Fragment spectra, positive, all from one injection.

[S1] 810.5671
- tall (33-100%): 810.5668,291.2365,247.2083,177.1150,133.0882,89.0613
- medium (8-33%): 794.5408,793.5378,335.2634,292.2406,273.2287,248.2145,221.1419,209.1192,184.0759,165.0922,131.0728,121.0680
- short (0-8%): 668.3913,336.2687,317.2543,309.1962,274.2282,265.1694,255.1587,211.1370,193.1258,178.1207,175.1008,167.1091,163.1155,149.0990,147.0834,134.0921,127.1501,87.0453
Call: Likely formula C41H76O14 ([M+NH4]+, ion C41H80NO14+). This scan alone may not settle the call. (p = 0.74). Eluted at 455 s.
Candidates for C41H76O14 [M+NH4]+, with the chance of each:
- CCCCCCCCCc1ccc(OCCOCCOCCOCCOCCOCCOCCOCCOCCOCCOCCOCCOCCO)cc1: 0.17
- CCCCCCC(C)(C)c1ccc(OCCOCCOCCOCCOCCOCCOCCOCCOCCOCCOCCOCCOCCO)cc1: 0.04
- CCC(C)CCC(CC)c1ccc(OCCOCCOCCOCCOCCOCCOCCOCCOCCOCCOCCOCCOCCO)cc1: 0.03
- none of these: 0.76
Peaks:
- m/z 87.0453 C4H7O2+
- m/z 89.0613 C4H9O2+
- m/z 127.1501 C9H19+
- m/z 131.0728 C6H11O3+
- m/z 133.0882 C6H13O3+
- m/z 165.0922 C10H13O2+
- m/z 177.1150 C8H17O4+
- m/z 184.0759 C12H10NO+
- m/z 209.1192 C12H17O3+
- m/z 247.2083 C17H27O+
- m/z 255.1587 C14H23O4+
- m/z 291.2365 C19H31O2+
- m/z 793.5378 C41H77O14+ (NH3 lost)
- m/z 810.5668 C41H80NO14+ (precursor)

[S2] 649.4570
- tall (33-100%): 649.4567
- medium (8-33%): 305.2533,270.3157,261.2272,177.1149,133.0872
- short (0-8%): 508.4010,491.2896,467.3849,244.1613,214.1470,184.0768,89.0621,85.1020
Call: Ion formula C32H66NaO11+; adduct and structure open. Another ion of the same compound would help confirm this. Eluted at 469 s.

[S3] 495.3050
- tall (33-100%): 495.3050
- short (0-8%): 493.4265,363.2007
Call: Likely Cc1ccc(-c2ccc3c(c2)C=C(C(=O)Nc2ccc(C[N+](C)(C)C4CCOCC4)cc2)CCC3)cc1 (C33H39N2O2, [M]+). This scan alone may not settle the call. (p = 0.72). Eluted at 585 s.
Candidates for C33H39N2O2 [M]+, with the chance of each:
- Cc1ccc(-c2ccc3c(c2)C=C(C(=O)Nc2ccc(C[N+](C)(C)C4CCOCC4)cc2)CCC3)cc1: 0.72
- none of these: 0.28

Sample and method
Source given for the study: food metagenome
Acquired on: maXis
Setting: solid material, frozen
Method: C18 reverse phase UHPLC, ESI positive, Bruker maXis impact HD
Material: Infant_formula_NFS
Extract: ethanol-water (19:1)
Title: GFOP - Food - Beverage - Data set 1
MassIVE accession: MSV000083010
